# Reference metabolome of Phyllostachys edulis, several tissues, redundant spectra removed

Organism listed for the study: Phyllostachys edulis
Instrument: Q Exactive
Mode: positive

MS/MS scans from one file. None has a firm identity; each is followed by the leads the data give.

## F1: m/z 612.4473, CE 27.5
545.3826	210
527.3734	492 C33H51O5+
335.2578	767 C21H35O3+
267.1593	999 C15H23O4+
261.2209	221 C18H29O+
193.1227	222 C12H17O2+
179.1430	129 C12H19O+
173.1331	144 C13H17+
159.1171	147 C12H15+
157.1010	143 C12H13+
147.1168	148 C11H15+
145.1012	174 C11H13+
143.0856	107 C11H11+
135.1168	147 C10H15+
133.1015	259 C10H13+
131.0861	218 C10H11+
123.1175	120 C9H15+
121.1015	316 C9H13+
119.0858	373 C9H11+
117.0699	182 C9H9+
109.1017	323 C8H13+
107.0861	331 C8H11+
105.0704	397 C8H9+
95.0861	683 C7H11+
95.0499	315 C6H7O+
93.0705	809 C7H9+
91.0547	607 C7H7+
83.0861	260 C6H11+
83.0499	106 C5H7O+
81.0706	887 C6H9+
81.0343	751 C5H5O+
79.0550	616 C6H7+
69.0710	260 C5H9+
67.0551	965 C5H7+
57.0343	185 C3H5O+
55.0552	296 C4H7+
-> Likely formula C34H58O8 ([M+NH4]+, ion C34H62NO8+). Estimated probability 0.81.

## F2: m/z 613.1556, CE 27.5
595.1439	88
577.1330	101
569.3721	108
568.3699	125
517.1132	214 C28H21O10+
493.1129	121 C26H21O10+
475.1024	144 C26H19O9+
463.1016	107
415.1027	523 C21H19O9+
397.0923	199 C21H17O8+
379.0810	247 C21H15O7+
367.0812	208 C20H15O7+
364.3068	157
361.0704	115 C21H13O6+
349.0704	137 C20H13O6+
346.2951	119
337.0706	304 C19H13O6+
323.0908	155
313.0706	947 C17H13O6+
309.0769	253 C18H13O5+
309.0402	88 C17H9O6+
295.0608	283 C17H11O5+
284.0673	88
283.0601	946 C16H11O5+
267.0659	90 C16H11O4+
181.0499	93 C9H9O4+
165.0186	109 C8H5O4+
139.0390	520 C7H7O3+
127.0391	77 C6H7O3+
121.0286	108 C7H5O2+
111.0444	203 C6H7O2+
93.0340	82 C6H5O+
85.0291	121 C4H5O2+
81.0342	92 C5H5O+
74.0608	999
69.0343	95 C4H5O+
-> Likely formula C30H28O14 ([M+H]+, ion C30H29O14+). Estimated probability 0.97.

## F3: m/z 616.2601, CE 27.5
454.2301	265 C19H36NO11+
436.2218	128
401.1596	539
383.1492	856
371.1487	94
368.1251	83
351.1201	160
339.1225	72
330.1097	470 C18H18O6+•
323.1284	92 C20H19O4+
315.0868	296 C17H15O6+
307.0968	92 C19H15O4+
279.1013	83 C18H15O3+
269.0804	98 C16H13O4+
265.1067	89 C14H17O5+
264.0782	76
263.1062	83 C18H15O2+
248.0839	80
247.0968	128 C14H15O4+
247.0748	97
219.0802	103 C16H11O+
217.0860	302 C13H13O3+
205.0859	305 C12H13O3+
190.0624	103 C11H10O3+•
187.0753	95 C12H11O2+
173.0597	177 C11H9O2+
167.0704	784 C9H11O3+
159.0804	120 C11H11O+
156.0569	88
152.0568	999
145.0651	176 C10H9O+
131.0858	80 C10H11+
117.0701	93 C9H9+
107.0496	174 C7H7O+
85.0290	142 C4H5O2+
81.0342	131 C5H5O+
-> The ion is C28H42NO14+. Class: Lignan glycosides. Estimated probability 1.00.

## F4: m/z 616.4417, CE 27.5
491.3695	133
337.2736	725 C21H37O3+
301.1647	109 C15H25O6+
263.2378	64 C18H31O+
229.1437	295 C12H21O4+
199.1327	151 C11H19O3+
173.1174	100 C9H17O3+
163.1120	64 C11H15O+
145.1012	79 C11H13+
143.1064	65 C8H15O2+
135.1169	68 C10H15+
133.1013	101 C10H13+
125.0963	235 C8H13O+
123.1169	81 C9H15+
121.1013	154 C9H13+
119.0858	214 C9H11+
109.1015	437 C8H13+
107.0859	218 C8H11+
105.0700	195 C8H9+
97.1015	190 C7H13+
97.0652	74 C6H9O+
95.0861	497 C7H11+
93.0705	266 C7H9+
91.0547	212 C7H7+
87.0447	97 C4H7O2+
85.0654	61 C5H9O+
85.0291	126 C4H5O2+
83.0862	215 C6H11+
83.0498	87 C5H7O+
81.0706	632 C6H9+
79.0549	322 C6H7+
69.0707	263 C5H9+
67.0551	999 C5H7+
57.0708	73 C4H9+
57.0344	163 C3H5O+
55.0551	436 C4H7+
-> Likely formula C33H58O9 ([M+NH4]+, ion C33H62NO9+). Estimated probability 0.76.

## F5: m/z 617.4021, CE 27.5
617.4026	999 precursor
339.1777	38 C16H28NaO6+
335.2589	9 C21H35O3+
283.1517	170 C13H24NaO5+
233.1148	7 C12H18NaO3+
221.1548	8 C14H21O2+
159.1176	6
145.1013	7 C11H13+
135.1173	8 C10H15+
133.1014	8 C10H13+
131.0860	9 C10H11+
123.1174	7 C9H15+
121.1017	16 C9H13+
119.0860	16 C9H11+
109.1016	15 C8H13+
107.0860	16 C8H11+
105.0703	8 C8H9+
95.0863	27 C7H11+
95.0499	9 C6H7O+
93.0705	29 C7H9+
91.0548	18 C7H7+
83.0499	7 C5H7O+
81.0706	43 C6H9+
79.0550	23 C6H7+
69.0707	11 C5H9+
67.0551	48 C5H7+
57.0344	11 C3H5O+
55.0551	18 C4H7+
-> Likely formula C34H58O8 ([M+Na]+, ion C34H58NaO8+). Estimated probability 0.78.

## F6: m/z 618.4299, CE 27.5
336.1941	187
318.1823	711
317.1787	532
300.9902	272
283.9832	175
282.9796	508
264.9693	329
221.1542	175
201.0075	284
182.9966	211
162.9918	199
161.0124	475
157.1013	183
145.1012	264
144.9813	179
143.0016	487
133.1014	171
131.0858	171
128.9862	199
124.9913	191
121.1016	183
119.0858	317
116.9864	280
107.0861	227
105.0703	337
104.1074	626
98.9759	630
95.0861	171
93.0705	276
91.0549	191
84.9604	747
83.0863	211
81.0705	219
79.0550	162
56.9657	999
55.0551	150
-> Low-mass fragments fit 157.1013 C12H13+, 145.1012 C11H13+, 133.1014 C10H13+, 131.0858 C10H11+, 121.1016 C9H13+, 119.0858 C9H11+, 107.0861 C8H11+, 105.0703 C8H9+, 104.1074 C5H14NO+, 95.0861 C7H11+, 93.0705 C7H9+, 91.0549 C7H7+.

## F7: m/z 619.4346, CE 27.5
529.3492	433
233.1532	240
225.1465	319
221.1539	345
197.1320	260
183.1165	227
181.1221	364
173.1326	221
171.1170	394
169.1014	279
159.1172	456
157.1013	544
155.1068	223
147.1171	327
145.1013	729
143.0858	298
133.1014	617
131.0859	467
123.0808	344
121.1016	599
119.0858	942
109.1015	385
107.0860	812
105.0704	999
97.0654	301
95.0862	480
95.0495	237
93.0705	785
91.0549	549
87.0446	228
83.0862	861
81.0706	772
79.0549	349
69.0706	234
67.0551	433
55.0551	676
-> Low-mass fragments fit 173.1326 C13H17+, 171.1170 C13H15+, 169.1014 C13H13+, 159.1172 C12H15+, 157.1013 C12H13+, 155.1068 C9H15O2+, 147.1171 C11H15+, 145.1013 C11H13+, 143.0858 C11H11+, 133.1014 C10H13+, 131.0859 C10H11+, 123.0808 C8H11O+, 121.1016 C9H13+, 119.0858 C9H11+, 109.1015 C8H13+, 107.0860 C8H11+, 105.0704 C8H9+, 97.0654 C6H9O+, 95.0862 C7H11+, 95.0495 C6H7O+, 93.0705 C7H9+, 91.0549 C7H7+, 87.0446 C4H7O2+.

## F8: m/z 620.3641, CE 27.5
585.3267	263 C30H49O11+
567.3165	272 C30H47O10+
549.3069	138 C30H45O9+
415.2332	745 C21H35O8+
397.2747	35
397.2222	619 C21H33O7+
397.1722	45 C16H29O11+
379.2135	96
245.1381	80 C12H21O5+
227.1279	999 C12H19O4+
189.1123	498 C9H17O4+
171.1017	78 C9H15O3+
153.0910	245 C9H13O2+
143.1068	50 C8H15O2+
135.0807	79 C9H11O+
125.0964	802 C8H13O+
117.0703	46 C9H9+
111.0812	33
109.1016	34
107.0861	213 C8H11+
105.0705	33
97.1018	868 C7H13+
93.0705	121 C7H9+
91.0548	60 C7H7+
83.0863	400 C6H11+
83.0501	45 C5H7O+
81.0705	152 C6H9+
79.0550	225 C6H7+
69.8853	90
69.0707	55 C5H9+
69.0342	107 C4H5O+
67.0551	241 C5H7+
57.0343	42 C3H5O+
55.0551	533 C4H7+
55.0188	53 C3H3O+
53.0395	33
-> Tentative composition C30H54NO12+.

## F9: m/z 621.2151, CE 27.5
621.2152	999 precursor
591.2042	7 C27H36NaO13+
411.1245	27
407.1332	9
395.1303	14
382.2492	5
381.1198	7 C18H21O9+
298.9355	6
233.0781	36 C11H14NaO4+
232.0708	118 C11H13NaO4+•
217.0471	14 C10H10NaO4+
215.0680	13 C11H12NaO3+
203.0521	13 C6H12NaO6+
201.0368	13 C6H10NaO6+
185.0419	58 C6H10NaO5+
184.0501	6
177.0548	10 C10H9O3+
167.0315	8 C6H8NaO4+
157.9526	7
157.0475	11 C5H10NaO4+
153.8068	6
121.0293	8 C7H5O2+
113.0211	26 C3H6NaO3+
112.0133	9
96.0187	15
95.0108	19 C3H4NaO2+
84.8772	6
83.0107	8 C2H4NaO2+
-> Tentatively COc1cc(C(O)C(COC2OC(CO)C(O)C(O)C2O)Oc2c(OC)cc(C=CCO)cc2OC)cc(OC)c1O or a related isomer (C28H38O14, [M+Na]+). Estimated probability 0.52.
Structure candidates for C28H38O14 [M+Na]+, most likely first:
- COc1cc(C(O)C(COC2OC(CO)C(O)C(O)C2O)Oc2c(OC)cc(C=CCO)cc2OC)cc(OC)c1O 12%
- COc1cc(C(O)C(COC2C(O)OC(CO)C(O)C2O)Oc2c(OC)cc(C=CCO)cc2OC)cc(OC)c1O 4%
- COc1cc(C(OC2OC(CO)C(O)C(O)C2O)C(CO)Oc2c(OC)cc(C=CCO)cc2OC)cc(OC)c1O 4%
- something else 80%

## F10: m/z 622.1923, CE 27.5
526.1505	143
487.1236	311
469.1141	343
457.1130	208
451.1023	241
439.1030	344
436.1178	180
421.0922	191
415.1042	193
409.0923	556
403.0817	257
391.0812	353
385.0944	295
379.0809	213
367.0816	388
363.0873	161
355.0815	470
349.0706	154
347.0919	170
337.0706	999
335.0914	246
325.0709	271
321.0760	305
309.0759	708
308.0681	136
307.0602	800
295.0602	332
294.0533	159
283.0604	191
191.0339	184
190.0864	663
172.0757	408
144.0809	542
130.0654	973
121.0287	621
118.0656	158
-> Ranked ion formulas (unconfirmed): C32H32NO12+ (100% of fragment height). Under C32H32NO12+: main product ions: 526.1505 C30H24NO8+, 487.1236 C24H23O11+, 469.1141 C24H21O10+, 457.1130 C23H21O10+, 451.1023 C24H19O9+, 439.1030 C23H19O9+, 421.0922 C23H17O8+, 415.1042 C21H19O9+, 409.0923 C22H17O8+, 403.0817 C23H15O7+, 391.0812 C22H15O7+, 379.0809 C21H15O7+, 367.0816 C20H15O7+, 363.0873 C21H15O6+, 355.0815 C19H15O7+, 349.0706 C20H13O6+, 347.0919 C21H15O5+, 337.0706 C19H13O6+, 335.0914 C20H15O5+, 325.0709 C18H13O6+, 321.0760 C19H13O5+, 309.0759 C18H13O5+, 307.0602 C18H11O5+, 295.0602 C17H11O5+, 283.0604 C16H11O5+, 191.0339 C10H7O4+, 190.0864 C11H12NO2+, 172.0757 C11H10NO+, 144.0809 C10H10N+, 130.0654 C9H8N+, 121.0287 C7H5O2+, 118.0656 C8H8N+.

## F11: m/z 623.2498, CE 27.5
623.2499	880 precursor
605.2390	999 C35H33N4O6+
573.2148	164 C34H29N4O5+
545.2183	586 C33H29N4O4+
529.2228	124 C32H33O7+
517.2240	136
501.2361	71
499.2135	195
489.2392	68
471.2233	84
415.1961	65
171.1170	67 C13H15+
169.1015	79 C13H13+
159.1170	71 C12H15+
157.1012	71 C12H13+
155.0854	71 C12H11+
145.1013	76 C11H13+
143.0857	77 C11H11+
131.0857	93 C10H11+
129.0701	90 C10H9+
125.0964	80 C8H13O+
119.0857	122 C9H11+
117.0704	88 C9H9+
107.0860	93 C8H11+
105.0703	151 C8H9+
97.1016	64 C7H13+
95.0860	137 C7H11+
93.0705	145 C7H9+
91.0548	168 C7H7+
83.0862	70 C6H11+
81.0706	177 C6H9+
81.0341	132 C5H5O+
79.0549	207 C6H7+
69.0706	111 C5H9+
67.0550	215 C5H7+
55.0551	131 C4H7+
-> Likely formula C35H34N4O7 ([M+H]+, ion C35H35N4O7+). Estimated probability 0.81.

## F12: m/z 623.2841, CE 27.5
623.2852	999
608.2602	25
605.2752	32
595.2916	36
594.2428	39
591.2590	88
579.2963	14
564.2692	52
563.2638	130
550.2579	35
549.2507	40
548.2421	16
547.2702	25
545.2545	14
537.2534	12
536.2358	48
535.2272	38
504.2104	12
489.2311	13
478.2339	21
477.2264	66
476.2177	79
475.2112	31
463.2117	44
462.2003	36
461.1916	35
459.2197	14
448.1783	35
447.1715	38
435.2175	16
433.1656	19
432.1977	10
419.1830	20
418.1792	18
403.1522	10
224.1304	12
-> Neutral losses: H2O to 605.2752, CH4O to 591.2590, C2H4O2 to 563.2638, C6H10O4 to 477.2264.

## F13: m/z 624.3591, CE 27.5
624.3544	68 precursor
376.3059	716 C20H42NO5+
358.2953	999 C20H40NO4+
340.2847	235 C20H38NO3+
322.2740	77 C20H36NO2+
296.2948	57 C19H38NO+
294.2802	96 C19H36NO+
278.2852	39
276.2689	116 C19H34N+
127.0393	132 C6H7O3+
121.1014	42 C9H13+
109.1016	61 C8H13+
109.0288	87 C6H5O2+
107.0861	40 C8H11+
105.0188	40 C3H5O4+
99.0445	48 C5H7O2+
97.1018	41 C7H13+
97.0290	59 C5H5O2+
95.0861	121 C7H11+
93.0704	63 C7H9+
91.0549	39
87.0084	64 C3H3O3+
85.0292	207 C4H5O2+
83.0862	75 C6H11+
81.0706	115 C6H9+
81.0343	100 C5H5O+
80.0503	47
79.0550	64 C6H7+
74.0245	457
72.0452	52
69.0707	101 C5H9+
69.0343	114 C4H5O+
67.0551	107 C5H7+
60.0453	417
56.0504	52
55.0552	70 C4H7+
-> Tentative composition C29H54NO13+. Estimated probability 0.57.

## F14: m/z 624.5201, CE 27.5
387.8140	317
333.2414	513
322.2619	313
313.2743	999 C19H37O3+
298.9639	292
259.2063	640 C18H27O+
241.1955	439 C18H25+
235.2961	405
147.1176	310 C11H15+
140.8391	336
133.1015	615 C10H13+
105.0701	639 C8H9+
95.0856	412 C7H11+
91.0547	796 C7H7+
81.0705	909 C6H9+
79.0548	370 C6H7+
67.0551	641 C5H7+
57.0709	310 C4H9+
-> Tentative composition C37H70NO6+. Estimated probability 0.79.

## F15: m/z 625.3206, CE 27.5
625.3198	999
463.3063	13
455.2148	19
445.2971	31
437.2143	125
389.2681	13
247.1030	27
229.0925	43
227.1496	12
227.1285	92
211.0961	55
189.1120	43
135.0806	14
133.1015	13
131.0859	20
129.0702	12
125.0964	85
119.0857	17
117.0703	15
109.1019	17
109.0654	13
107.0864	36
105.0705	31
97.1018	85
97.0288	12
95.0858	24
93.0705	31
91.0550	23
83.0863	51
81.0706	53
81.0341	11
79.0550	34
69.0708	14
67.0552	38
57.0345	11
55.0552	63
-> Low-mass fragments fit 135.0806 C9H11O+, 133.1015 C10H13+, 131.0859 C10H11+, 129.0702 C10H9+, 125.0964 C8H13O+, 119.0857 C9H11+, 117.0703 C9H9+, 109.0654 C7H9O+, 105.0705 C8H9+, 97.1018 C7H13+, 97.0288 C5H5O2+, 95.0858 C7H11+, 93.0705 C7H9+, 81.0341 C5H5O+.

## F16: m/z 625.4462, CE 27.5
625.4476	999 precursor
607.4376	532 C39H59O5+
349.2372	316 C21H33O4+
333.2415	201
275.2006	496 C18H27O2+
259.2059	255 C18H27O+
185.1324	204 C14H17+
183.1171	200 C14H15+
171.1167	267 C13H15+
169.1016	282 C13H13+
161.1325	214 C12H17+
159.1168	381 C12H15+
157.1014	339 C12H13+
147.1170	327 C11H15+
145.1012	451 C11H13+
143.0858	321 C11H11+
133.1015	525 C10H13+
131.0857	570 C10H11+
129.0701	276 C10H9+
121.1014	250 C9H13+
119.0858	594 C9H11+
117.0703	317 C9H9+
109.1016	229 C8H13+
107.0860	382 C8H11+
107.0496	207 C7H7O+
105.0703	804 C8H9+
97.0653	437 C6H9O+
95.0860	584 C7H11+
93.0704	701 C7H9+
91.0548	867 C7H7+
81.0706	829 C6H9+
79.0550	668 C6H7+
69.0707	793 C5H9+
67.0551	833 C5H7+
55.0551	413 C4H7+
55.0187	430 C3H3O+
-> Tentative composition C39H61O6+. Estimated probability 0.81.
